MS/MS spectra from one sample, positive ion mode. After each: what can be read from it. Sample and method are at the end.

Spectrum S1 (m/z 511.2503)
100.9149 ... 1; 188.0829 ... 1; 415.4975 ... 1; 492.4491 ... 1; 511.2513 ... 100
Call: Ion formula C21H44KO11+; adduct and structure open. This ion alone may not settle the call. Retention 2.7 min.

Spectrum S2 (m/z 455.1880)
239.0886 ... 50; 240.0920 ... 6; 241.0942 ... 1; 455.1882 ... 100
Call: Best ion formula, uncertain: C20H32NaO10+. This ion alone may not settle the call. (p = 0.72). Retention 2.6 min.
Fragment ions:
239.0886 C10H16NaO5+
455.1882 C20H32NaO10+ (precursor)

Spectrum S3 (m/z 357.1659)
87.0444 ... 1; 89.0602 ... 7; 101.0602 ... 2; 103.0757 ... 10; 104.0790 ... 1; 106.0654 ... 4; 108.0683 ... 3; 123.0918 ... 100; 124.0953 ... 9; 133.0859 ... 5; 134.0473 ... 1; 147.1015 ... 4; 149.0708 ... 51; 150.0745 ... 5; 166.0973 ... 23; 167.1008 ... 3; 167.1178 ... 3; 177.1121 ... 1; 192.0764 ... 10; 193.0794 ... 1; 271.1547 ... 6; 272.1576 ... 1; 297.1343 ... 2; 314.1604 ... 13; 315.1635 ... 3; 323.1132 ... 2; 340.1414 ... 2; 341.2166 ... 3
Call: Best ion formula, uncertain: C17H21N6O3+. (p = 0.53). Retention 2.7 min.
Fragment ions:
103.0757 C5H11O2+
123.0918 C7H11N2+
149.0708 C8H9N2O+
166.0973 C8H12N3O+
192.0764 C9H10N3O2+
314.1604 C16H20N5O2+

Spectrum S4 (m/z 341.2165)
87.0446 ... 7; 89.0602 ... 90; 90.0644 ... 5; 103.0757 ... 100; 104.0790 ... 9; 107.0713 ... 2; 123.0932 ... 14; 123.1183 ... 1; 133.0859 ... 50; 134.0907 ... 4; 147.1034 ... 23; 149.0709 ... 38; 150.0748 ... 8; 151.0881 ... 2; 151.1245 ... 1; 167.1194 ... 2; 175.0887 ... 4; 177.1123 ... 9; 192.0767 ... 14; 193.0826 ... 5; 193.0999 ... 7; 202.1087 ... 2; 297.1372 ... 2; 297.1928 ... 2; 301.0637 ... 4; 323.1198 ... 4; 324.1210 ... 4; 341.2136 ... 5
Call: C15H33O8+; most likely C15H32O8 as [M+H]+. No structure assigned. (p = 1.00). Retention 2.6 min.
Fragment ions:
87.0446 C4H7O2+
89.0602 C4H9O2+
103.0757 C5H11O2+
147.1034 C7H15O3+
177.1123 C8H17O4+
Possible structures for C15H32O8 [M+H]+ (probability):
COCCOCCOCCOCCOCCOCCOCCO, p=0.27
none of these, p=0.73

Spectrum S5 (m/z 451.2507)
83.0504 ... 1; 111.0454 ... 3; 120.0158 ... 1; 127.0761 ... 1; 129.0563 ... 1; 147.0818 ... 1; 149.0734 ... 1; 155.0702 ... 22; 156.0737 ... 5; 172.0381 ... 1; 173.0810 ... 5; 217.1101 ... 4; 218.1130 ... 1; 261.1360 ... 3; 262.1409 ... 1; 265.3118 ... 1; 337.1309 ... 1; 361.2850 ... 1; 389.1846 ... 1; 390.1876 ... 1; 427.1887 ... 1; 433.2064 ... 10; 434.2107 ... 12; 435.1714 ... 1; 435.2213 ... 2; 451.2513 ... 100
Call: Best ion formula, uncertain: C19H40NaO10+. This ion alone may not settle the call. Retention 2.6 min.

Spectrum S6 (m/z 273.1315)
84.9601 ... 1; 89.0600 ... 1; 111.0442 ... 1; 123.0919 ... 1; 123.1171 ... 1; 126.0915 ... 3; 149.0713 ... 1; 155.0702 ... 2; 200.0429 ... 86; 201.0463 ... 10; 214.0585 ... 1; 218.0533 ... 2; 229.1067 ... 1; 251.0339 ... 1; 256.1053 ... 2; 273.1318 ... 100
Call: C12H18N4NaO2+; most likely C12H18N4O2 as [M+Na]+. No structure assigned. Class: Benzene and substituted derivatives. This ion alone may not settle the call. (p = 0.90). Retention 2.6 min.
Fragment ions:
200.0429 C8H7N3NaO2+
273.1318 C12H18N4NaO2+ (precursor)

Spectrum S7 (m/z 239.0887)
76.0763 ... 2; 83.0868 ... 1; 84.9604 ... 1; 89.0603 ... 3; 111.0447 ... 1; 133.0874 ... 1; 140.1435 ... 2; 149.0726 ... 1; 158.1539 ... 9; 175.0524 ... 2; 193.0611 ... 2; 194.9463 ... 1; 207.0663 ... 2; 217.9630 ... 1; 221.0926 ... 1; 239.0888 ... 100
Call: Fragments with one fitting formula: 89.0603 C4H9O2+, 83.0868 C6H11+, 76.0763 C3H10NO+. Formula: undetermined. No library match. Retention 2.7 min.

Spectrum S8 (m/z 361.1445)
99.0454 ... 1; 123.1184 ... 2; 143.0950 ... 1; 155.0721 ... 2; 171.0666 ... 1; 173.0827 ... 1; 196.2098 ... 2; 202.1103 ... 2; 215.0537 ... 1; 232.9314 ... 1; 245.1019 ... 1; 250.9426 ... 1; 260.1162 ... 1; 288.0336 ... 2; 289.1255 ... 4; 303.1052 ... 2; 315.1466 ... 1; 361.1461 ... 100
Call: C14H26NaO9+; most likely C14H26O9 as [M+Na]+. No structure assigned. A better scan would help confirm this. (p = 0.70). Retention 2.6 min.
Fragment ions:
99.0454 C5H7O2+
123.1184 C9H15+
171.0666 C8H11O4+
173.0827 C8H13O4+
215.0537 C7H12NaO6+
289.1255 C11H22NaO7+
361.1461 C14H26NaO9+ (precursor)
Possible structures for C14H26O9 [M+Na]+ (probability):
O=C(O)CCOCCOCCOCCOCCOCCC(=O)O, p=0.29
none of these, p=0.71

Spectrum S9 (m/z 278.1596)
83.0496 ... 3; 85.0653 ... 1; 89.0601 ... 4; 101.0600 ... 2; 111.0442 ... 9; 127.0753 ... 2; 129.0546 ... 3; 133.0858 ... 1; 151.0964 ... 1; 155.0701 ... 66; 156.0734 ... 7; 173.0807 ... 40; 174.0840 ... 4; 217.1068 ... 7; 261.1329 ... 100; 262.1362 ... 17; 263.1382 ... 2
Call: [M+NH4]+ of C12H20O6; best candidate, uncertain: 1,4,7,10-tetraoxacyclohexadecane-11,16-dione, O=C1CCCCC(=O)OCCOCCOCCO1. (p = 0.61). Retention 2.7 min.
Fragment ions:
89.0601 C4H9O2+
111.0442 C6H7O2+
173.0807 C8H13O4+
217.1068 C10H17O5+
261.1329 C12H21O6+
Possible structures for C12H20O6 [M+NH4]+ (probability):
1,4,7,10-tetraoxacyclohexadecane-11,16-dione, O=C1CCCCC(=O)OCCOCCOCCO1, p=0.61
none of these, p=0.39

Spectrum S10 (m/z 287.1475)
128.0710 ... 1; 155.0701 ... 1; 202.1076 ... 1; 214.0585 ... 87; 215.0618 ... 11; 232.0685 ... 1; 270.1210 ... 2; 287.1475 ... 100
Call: Best ion formula, uncertain: C13H20N4NaO2+. This ion alone may not settle the call. (p = 0.73). Retention 2.7 min.
Fragment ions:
214.0585 C9H9N3NaO2+
287.1475 C13H20N4NaO2+ (precursor)

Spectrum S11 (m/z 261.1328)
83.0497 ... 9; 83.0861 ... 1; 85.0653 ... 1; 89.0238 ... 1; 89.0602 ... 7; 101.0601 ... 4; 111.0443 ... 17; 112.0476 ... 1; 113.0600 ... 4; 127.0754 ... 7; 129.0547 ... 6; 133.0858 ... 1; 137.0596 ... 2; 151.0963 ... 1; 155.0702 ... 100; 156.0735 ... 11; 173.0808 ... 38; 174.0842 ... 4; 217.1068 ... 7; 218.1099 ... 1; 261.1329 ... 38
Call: Likely magnesium adduct ion: MgC12H19N3O2+. (p = 0.65). Retention 2.7 min.

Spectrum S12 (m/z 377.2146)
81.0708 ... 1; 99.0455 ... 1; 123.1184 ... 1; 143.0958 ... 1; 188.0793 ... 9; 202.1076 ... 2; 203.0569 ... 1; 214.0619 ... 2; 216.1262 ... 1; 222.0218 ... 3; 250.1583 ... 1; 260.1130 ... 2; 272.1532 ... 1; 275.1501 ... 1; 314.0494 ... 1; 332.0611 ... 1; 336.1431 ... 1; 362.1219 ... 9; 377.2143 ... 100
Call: Ion formula C16H34NaO8+; adduct and structure open. This ion alone may not settle the call. Retention 2.7 min.

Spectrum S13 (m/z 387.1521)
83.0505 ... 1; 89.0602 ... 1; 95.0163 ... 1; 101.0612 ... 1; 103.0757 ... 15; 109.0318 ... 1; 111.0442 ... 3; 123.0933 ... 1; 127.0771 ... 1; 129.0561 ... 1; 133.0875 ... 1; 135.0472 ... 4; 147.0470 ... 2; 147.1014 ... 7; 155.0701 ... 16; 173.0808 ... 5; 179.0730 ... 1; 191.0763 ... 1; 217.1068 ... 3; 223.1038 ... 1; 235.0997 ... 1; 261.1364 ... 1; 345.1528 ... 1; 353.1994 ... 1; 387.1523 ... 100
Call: Best ion formula, uncertain: C18H24N2NaO6+. This ion alone may not settle the call. (p = 0.87). Retention 2.6 min.
Fragment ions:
83.0505 C5H7O+
89.0602 C4H9O2+
103.0757 C5H11O2+
111.0442 C6H7O2+
123.0933 C7H11N2+
129.0561 C6H9O3+
147.1014 C7H15O3+
173.0808 C8H13O4+
387.1523 C18H24N2NaO6+ (precursor)

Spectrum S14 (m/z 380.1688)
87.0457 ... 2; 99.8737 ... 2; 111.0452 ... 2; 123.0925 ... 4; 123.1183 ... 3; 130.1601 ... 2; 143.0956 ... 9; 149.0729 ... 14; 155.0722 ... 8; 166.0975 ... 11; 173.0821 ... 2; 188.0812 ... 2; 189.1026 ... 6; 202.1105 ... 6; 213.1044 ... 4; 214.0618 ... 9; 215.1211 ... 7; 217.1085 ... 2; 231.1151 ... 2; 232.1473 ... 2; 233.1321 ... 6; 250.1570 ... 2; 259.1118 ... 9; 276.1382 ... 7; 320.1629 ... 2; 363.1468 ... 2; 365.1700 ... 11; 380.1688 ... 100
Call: C18H23N5NaO3+; most likely C18H23N5O3 as [M+Na]+. No structure assigned. This ion alone may not settle the call. (p = 0.80). Retention 2.6 min.
Fragment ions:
87.0457 C4H7O2+
111.0452 C6H7O2+
123.0925 C7H11N2+
123.1183 C9H15+
149.0729 C8H9N2O+
166.0975 C8H12N3O+
173.0821 C9H9N4+
189.1026 C11H13N2O+
213.1044 C13H13N2O+
363.1468 C18H20N4NaO3+
380.1688 C18H23N5NaO3+ (precursor)

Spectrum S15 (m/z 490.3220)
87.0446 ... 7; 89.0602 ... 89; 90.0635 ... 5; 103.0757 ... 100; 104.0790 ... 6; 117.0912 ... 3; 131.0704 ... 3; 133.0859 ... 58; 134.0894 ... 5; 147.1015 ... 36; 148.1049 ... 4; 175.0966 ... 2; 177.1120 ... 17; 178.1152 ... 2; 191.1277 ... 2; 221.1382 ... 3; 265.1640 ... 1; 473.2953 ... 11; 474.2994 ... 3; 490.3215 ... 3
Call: Likely COCCOCCOCCOCCOCCOCCOCCOCCOCCOCCO (C21H44O11, [M+NH4]+). (p = 0.75). Retention 2.7 min.
Fragment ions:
87.0446 C4H7O2+
89.0602 C4H9O2+
103.0757 C5H11O2+ from *CCOCCOC
147.1015 C7H15O3+ from *CCOCCOCCOC
177.1120 C8H17O4+
473.2953 C21H45O11+
490.3215 C21H48NO11+ (precursor)
Possible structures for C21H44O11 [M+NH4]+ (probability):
COCCOCCOCCOCCOCCOCCOCCOCCOCCOCCO, p=0.75
none of these, p=0.25

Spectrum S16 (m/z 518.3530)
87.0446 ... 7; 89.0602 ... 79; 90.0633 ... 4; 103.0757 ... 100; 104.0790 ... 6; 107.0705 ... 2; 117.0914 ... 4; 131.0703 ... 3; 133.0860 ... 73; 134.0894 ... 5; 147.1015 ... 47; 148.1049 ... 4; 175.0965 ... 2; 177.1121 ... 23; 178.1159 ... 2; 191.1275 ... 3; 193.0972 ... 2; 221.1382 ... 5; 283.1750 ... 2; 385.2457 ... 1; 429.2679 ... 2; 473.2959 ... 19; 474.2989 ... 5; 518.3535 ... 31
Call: Mass differences fit C2H7N to 473.2959. Fragments with one fitting formula: 89.0602 C4H9O2+, 87.0446 C4H7O2+. Formula: undetermined. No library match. Retention 2.7 min.

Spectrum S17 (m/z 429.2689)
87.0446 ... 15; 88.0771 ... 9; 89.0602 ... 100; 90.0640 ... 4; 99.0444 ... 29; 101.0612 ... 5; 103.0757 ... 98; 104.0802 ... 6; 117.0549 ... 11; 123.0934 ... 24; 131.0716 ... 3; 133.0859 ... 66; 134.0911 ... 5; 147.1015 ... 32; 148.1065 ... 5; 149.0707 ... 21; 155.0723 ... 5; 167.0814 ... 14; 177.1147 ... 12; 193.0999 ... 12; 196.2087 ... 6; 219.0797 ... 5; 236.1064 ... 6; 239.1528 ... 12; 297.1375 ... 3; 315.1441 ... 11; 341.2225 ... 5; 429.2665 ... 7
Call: [M+H]+ of C19H40O10; a weak lead is nonaethylene glycol monomethyl ether, COCCOCCOCCOCCOCCOCCOCCOCCOCCO or something close to it. (p = 0.50). Retention 2.6 min.
Fragment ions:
87.0446 C4H7O2+
89.0602 C4H9O2+
99.0444 C5H7O2+
101.0612 C5H9O2+
103.0757 C5H11O2+
117.0549 C5H9O3+
147.1015 C7H15O3+
193.0999 C15H13+
429.2665 C19H41O10+ (precursor)
Possible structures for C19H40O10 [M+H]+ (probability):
nonaethylene glycol monomethyl ether, COCCOCCOCCOCCOCCOCCOCCOCCOCCO, p=0.34
none of these, p=0.66

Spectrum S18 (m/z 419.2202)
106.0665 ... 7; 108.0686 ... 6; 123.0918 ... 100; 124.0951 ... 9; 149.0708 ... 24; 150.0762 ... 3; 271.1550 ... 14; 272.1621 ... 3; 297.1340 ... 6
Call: [M+H]+ of C23H26N6O2; a weak lead is Cc1ccc(NC(=O)NC(C)c2ccccn2)cc1NC(=O)NC(C)c1ccccn1 or something close to it. (p = 0.51). Retention 2.6 min.
Fragment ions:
106.0665 C7H8N+
123.0918 C7H11N2+
149.0708 C8H9N2O+
271.1550 C15H19N4O+
297.1340 C16H17N4O2+

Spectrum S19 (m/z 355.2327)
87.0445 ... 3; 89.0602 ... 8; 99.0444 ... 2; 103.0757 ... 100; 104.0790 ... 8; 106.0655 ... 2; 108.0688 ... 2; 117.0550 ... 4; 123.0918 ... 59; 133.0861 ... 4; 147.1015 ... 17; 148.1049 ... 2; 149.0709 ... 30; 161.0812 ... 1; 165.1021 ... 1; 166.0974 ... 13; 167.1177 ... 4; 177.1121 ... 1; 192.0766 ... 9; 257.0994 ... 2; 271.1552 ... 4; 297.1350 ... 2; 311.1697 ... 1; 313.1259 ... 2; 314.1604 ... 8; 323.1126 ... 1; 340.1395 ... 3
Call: [M+H]+ of C16H34O8; best candidate, uncertain: COCCOCCOCCOCCOCCOCCOCCOC. (p = 0.67). Retention 2.6 min.
Fragment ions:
89.0602 C4H9O2+
103.0757 C5H11O2+
117.0550 C5H9O3+
147.1015 C7H15O3+
Possible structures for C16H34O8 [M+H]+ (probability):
COCCOCCOCCOCCOCCOCCOCCOC, p=0.67
none of these, p=0.33

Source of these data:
Species: Homo sapiens
MS platform: Q Exactive
Study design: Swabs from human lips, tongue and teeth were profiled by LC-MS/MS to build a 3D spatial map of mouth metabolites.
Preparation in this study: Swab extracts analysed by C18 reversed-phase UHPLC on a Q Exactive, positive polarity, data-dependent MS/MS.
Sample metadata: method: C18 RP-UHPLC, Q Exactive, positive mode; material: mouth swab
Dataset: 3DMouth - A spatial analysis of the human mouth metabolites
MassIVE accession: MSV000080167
